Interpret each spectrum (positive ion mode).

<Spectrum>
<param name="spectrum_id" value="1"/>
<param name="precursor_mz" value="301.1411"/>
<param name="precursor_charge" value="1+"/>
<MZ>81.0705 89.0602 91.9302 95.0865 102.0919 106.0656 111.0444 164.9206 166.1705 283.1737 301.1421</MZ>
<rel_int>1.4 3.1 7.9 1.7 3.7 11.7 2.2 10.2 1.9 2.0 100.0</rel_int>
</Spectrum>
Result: Ion formula probably C16H22NaO4+. The call may need more than this one scan. Retention time: 5.3 min.

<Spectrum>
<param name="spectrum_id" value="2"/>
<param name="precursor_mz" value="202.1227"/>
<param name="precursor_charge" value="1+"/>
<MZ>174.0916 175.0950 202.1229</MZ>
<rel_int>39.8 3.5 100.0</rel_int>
<ion>"C11H12NO+ (C2H4 lost)" "" "C13H16NO+ precursor"</ion>
</Spectrum>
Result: Tentatively 6-ethoxy-2,4-dimethylquinoline, CCOc1ccc2nc(C)cc(C)c2c1 (C13H15NO, [M+H]+). Class: Quinolines and derivatives. (p = 0.67). Retention time: 5.3 min.
Chance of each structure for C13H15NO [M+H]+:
- 6-ethoxy-2,4-dimethylquinoline, CCOc1ccc2nc(C)cc(C)c2c1 0.67
- something else 0.33

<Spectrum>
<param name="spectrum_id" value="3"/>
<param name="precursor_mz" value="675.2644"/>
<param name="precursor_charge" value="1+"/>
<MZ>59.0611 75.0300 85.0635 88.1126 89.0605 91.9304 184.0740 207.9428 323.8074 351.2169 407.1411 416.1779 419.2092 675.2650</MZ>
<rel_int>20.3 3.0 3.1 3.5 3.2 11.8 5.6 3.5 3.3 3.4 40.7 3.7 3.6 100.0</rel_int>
<ion>"" "" "" "" "" "" "" "" "" "C20H31O5+" "" "" "" "C33H50KO8P2+ precursor"</ion>
</Spectrum>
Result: Ion formula probably C33H50KO8P2+. This ion alone may not settle the call. (p = 0.51). Retention time: 5.2 min.

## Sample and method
Source: Homo sapiens
Acquired on: Q-Exactive
Preparation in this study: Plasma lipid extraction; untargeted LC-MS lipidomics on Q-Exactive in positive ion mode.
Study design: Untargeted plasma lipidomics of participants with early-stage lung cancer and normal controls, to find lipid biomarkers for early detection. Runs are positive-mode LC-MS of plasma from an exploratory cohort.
Material: plasma
Clinical group: normal control
Method: positive mode LC-MS, Q-Exactive
Data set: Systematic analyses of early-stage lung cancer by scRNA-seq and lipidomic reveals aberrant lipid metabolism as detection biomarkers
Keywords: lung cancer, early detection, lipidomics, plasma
